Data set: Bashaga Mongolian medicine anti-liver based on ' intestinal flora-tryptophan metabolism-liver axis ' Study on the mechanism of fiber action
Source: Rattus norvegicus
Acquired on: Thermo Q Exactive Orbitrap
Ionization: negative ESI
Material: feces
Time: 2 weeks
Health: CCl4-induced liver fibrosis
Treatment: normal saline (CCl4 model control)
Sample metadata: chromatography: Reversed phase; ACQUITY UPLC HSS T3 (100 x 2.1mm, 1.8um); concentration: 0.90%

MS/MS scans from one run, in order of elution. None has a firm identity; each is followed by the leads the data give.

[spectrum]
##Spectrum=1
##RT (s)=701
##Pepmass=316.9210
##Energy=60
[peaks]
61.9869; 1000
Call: Best ion formula, uncertain: C7H8ClO6P2S-. A better scan would help confirm this. Much of the strong signal is not assigned to this ion.

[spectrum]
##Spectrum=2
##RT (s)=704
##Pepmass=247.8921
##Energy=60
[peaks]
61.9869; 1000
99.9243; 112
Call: Reads as inorganic or metal-containing ion. Estimated probability 0.65.

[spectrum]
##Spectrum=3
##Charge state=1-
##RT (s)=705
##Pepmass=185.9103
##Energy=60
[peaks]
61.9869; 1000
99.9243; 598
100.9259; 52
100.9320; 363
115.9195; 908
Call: Reads as inorganic or metal-containing ion. Estimated probability 0.80.

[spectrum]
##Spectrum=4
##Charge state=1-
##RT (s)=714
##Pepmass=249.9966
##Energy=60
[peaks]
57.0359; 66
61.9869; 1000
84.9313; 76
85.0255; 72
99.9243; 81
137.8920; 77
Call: Reads as inorganic or metal-containing ion. Estimated probability 0.65.

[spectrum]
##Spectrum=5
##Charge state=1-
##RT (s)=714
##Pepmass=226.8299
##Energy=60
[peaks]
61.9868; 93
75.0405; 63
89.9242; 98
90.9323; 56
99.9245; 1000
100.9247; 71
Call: Reads as inorganic or metal-containing ion. Estimated probability 0.80.

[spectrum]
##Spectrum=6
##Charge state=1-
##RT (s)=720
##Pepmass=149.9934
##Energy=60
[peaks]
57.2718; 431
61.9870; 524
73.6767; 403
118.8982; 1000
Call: Reads as inorganic or metal-containing ion. A better scan would help confirm this. Estimated probability 0.78.

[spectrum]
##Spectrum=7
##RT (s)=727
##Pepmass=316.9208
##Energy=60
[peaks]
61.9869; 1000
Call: Best ion formula, uncertain: C7H8ClO6P2S-. A better scan would help confirm this. Much of the strong signal is not assigned to this ion.

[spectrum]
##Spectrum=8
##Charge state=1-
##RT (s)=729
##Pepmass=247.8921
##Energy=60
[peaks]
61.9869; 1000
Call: Reads as inorganic or metal-containing ion. Estimated probability 0.65.

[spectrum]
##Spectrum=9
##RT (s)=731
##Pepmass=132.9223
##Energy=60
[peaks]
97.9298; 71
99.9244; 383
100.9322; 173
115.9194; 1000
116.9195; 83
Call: Reads as inorganic or metal-containing ion. Estimated probability 0.80.

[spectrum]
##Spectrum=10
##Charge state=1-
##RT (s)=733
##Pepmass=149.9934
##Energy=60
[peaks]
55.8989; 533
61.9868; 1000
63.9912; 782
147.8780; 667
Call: Reads as inorganic or metal-containing ion. Estimated probability 0.65.

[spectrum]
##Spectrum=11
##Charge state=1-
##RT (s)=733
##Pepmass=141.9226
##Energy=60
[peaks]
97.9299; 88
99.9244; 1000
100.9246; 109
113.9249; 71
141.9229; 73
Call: Reads as inorganic or metal-containing ion. Estimated probability 0.80.

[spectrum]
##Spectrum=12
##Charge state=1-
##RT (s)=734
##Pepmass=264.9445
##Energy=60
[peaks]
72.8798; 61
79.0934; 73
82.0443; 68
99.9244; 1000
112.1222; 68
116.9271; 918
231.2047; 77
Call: Reads as inorganic or metal-containing ion. Estimated probability 0.65.

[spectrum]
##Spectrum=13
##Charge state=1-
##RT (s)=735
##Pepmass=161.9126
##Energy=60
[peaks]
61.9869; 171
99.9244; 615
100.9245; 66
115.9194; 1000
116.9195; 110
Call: Reads as inorganic or metal-containing ion. Estimated probability 0.80.

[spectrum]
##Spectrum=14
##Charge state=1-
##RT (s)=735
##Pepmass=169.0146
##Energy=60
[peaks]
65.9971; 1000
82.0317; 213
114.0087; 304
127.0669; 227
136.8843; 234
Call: Ion formula C7H5O5-; adduct and structure open. A better scan would help confirm this.

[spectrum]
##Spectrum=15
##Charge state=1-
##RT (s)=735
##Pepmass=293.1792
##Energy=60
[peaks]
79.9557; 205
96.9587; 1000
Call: Ion C14H29O4S-, likely [M-H]- of C14H30O4S; structure open.

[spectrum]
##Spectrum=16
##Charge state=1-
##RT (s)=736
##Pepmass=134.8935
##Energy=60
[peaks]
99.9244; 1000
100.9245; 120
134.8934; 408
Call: Reads as inorganic or metal-containing ion. Estimated probability 0.80.
